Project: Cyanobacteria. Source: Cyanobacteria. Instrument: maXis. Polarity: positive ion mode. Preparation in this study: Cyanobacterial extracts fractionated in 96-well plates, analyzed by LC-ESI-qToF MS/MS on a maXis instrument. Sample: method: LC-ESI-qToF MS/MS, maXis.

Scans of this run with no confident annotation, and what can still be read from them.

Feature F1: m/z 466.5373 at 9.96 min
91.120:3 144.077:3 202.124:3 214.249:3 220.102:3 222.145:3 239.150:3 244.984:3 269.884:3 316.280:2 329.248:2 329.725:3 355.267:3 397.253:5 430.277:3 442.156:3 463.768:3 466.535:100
Tentative composition C32H68N+. This scan alone may not settle the call.

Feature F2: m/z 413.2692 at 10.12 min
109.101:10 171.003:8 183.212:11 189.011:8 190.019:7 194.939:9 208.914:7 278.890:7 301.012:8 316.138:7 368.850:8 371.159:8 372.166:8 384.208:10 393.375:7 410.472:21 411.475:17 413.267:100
Tentative composition C24H38NaO4+. This scan alone may not settle the call.

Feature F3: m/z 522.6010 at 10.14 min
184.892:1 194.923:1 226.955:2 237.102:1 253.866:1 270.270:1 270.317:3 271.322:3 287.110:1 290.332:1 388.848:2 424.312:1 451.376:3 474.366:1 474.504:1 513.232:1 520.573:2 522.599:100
Tentative composition C36H76N+. This scan alone may not settle the call.

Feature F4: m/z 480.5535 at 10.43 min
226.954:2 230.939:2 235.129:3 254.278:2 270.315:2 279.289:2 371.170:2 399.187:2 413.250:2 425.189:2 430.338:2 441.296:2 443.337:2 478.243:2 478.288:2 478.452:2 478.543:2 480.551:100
Tentative composition C33H70N+. This scan alone may not settle the call.

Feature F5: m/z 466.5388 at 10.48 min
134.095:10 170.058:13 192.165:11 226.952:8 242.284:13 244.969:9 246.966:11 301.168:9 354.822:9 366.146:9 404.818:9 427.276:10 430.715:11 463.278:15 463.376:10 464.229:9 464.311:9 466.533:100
Tentative composition C32H68N+. This scan alone may not settle the call.

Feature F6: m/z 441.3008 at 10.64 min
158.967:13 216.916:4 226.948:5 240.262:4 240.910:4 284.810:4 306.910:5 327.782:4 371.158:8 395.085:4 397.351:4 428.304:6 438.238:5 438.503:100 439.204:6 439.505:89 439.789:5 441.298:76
Tentative composition C26H42NaO4+. This scan alone may not settle the call. Much of the strong signal is not assigned to this ion.

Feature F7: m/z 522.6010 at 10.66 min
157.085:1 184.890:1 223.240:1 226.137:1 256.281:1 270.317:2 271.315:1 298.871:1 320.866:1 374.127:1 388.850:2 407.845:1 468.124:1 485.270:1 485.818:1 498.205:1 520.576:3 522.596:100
Tentative composition C36H76N+. This scan alone may not settle the call.

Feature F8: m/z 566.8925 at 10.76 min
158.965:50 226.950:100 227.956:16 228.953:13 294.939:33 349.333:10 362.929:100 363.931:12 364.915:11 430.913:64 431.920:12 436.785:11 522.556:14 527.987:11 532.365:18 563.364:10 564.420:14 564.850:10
Reads as inorganic or metal-containing ion. This scan alone may not settle the call. Confidence 0.69.

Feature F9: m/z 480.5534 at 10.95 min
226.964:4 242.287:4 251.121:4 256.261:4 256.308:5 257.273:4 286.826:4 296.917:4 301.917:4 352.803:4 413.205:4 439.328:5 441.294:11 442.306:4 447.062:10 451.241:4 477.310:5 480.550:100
Tentative composition C33H70N+. This scan alone may not settle the call.

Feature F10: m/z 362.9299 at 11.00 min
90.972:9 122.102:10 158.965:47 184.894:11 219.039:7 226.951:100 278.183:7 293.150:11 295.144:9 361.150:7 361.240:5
Reads as inorganic or metal-containing ion. Confidence 0.80.

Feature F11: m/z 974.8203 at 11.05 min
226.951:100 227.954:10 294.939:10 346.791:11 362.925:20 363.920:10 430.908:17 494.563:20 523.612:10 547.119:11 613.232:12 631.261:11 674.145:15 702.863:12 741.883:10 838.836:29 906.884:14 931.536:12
Tentative composition C63H108NO6+. Much of the strong signal is not assigned to this ion.

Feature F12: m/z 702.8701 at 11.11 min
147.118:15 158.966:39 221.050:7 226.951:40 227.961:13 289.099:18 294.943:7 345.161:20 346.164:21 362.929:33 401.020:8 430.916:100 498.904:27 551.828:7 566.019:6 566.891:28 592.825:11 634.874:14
Likely salt cluster ion: C10H6O16F6Na9+. This scan alone may not settle the call. Confidence 0.86.

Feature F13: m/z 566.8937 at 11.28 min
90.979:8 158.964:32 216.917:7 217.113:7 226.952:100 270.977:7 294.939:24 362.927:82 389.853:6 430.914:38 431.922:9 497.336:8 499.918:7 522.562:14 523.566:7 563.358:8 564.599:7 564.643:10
Reads as inorganic or metal-containing ion. Confidence 0.80.

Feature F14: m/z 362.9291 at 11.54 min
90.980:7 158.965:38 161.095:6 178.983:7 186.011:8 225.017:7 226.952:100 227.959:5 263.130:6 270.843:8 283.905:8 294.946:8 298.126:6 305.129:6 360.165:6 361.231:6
Reads as inorganic or metal-containing ion. Confidence 0.80.

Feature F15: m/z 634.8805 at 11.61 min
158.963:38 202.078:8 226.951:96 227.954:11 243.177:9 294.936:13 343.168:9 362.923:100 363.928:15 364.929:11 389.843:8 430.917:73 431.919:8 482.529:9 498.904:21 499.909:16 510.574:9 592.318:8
Reads as inorganic or metal-containing ion. Confidence 0.80.

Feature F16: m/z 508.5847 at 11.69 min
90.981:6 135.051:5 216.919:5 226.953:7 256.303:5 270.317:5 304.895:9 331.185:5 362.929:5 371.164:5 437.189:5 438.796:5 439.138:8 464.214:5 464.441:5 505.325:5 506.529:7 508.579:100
Tentative composition C35H74N+. This scan alone may not settle the call.

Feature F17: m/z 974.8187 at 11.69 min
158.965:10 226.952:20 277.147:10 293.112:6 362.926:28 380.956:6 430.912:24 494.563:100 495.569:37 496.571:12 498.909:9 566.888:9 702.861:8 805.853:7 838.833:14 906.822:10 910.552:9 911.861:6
Tentative composition C63H108NO6+.

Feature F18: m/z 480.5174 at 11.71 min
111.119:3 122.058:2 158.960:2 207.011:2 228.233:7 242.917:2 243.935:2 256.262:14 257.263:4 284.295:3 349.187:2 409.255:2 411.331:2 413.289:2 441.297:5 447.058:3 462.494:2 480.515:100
Tentative composition C32H66NO+. This scan alone may not settle the call.

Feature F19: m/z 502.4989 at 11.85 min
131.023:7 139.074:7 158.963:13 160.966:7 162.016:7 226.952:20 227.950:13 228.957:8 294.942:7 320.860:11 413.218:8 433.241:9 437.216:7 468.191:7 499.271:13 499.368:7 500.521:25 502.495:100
Tentative composition C32H65NNaO+. This ion alone may not settle the call.

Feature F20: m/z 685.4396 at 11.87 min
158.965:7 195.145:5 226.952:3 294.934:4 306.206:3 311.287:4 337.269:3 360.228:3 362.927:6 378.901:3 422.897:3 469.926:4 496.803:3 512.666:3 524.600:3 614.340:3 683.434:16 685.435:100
The ion is C42H63NaO4P+. This ion alone may not settle the call.

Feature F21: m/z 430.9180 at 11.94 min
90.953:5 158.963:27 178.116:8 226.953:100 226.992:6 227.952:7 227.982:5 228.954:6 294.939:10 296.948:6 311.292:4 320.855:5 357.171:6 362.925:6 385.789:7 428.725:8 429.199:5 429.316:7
Reads as inorganic or metal-containing ion. Confidence 0.80.

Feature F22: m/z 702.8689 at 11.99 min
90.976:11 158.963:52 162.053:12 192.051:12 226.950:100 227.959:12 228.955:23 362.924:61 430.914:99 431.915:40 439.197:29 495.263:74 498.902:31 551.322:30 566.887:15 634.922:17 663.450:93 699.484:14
Likely salt cluster ion: C10H6O16F6Na9+. This scan alone may not settle the call. Confidence 0.81.

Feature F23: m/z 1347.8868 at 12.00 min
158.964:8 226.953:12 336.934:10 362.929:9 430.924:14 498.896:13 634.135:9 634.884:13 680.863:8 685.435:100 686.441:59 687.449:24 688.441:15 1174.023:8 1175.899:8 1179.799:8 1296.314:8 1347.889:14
The ion is C84H126NaO8P2+. This ion alone may not settle the call. Much of the strong signal is not assigned to this ion.

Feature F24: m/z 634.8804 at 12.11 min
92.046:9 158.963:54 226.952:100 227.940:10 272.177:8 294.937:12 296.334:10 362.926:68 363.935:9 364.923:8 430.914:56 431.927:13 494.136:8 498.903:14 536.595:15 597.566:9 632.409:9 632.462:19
Reads as inorganic or metal-containing ion. This scan alone may not settle the call. Confidence 0.78.

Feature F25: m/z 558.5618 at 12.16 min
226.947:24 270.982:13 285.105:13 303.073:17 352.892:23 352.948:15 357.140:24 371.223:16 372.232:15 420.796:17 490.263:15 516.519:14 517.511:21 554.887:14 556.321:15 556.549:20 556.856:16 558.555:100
Tentative composition C36H73NNaO+. This ion alone may not settle the call. Much of the strong signal is not assigned to this ion.
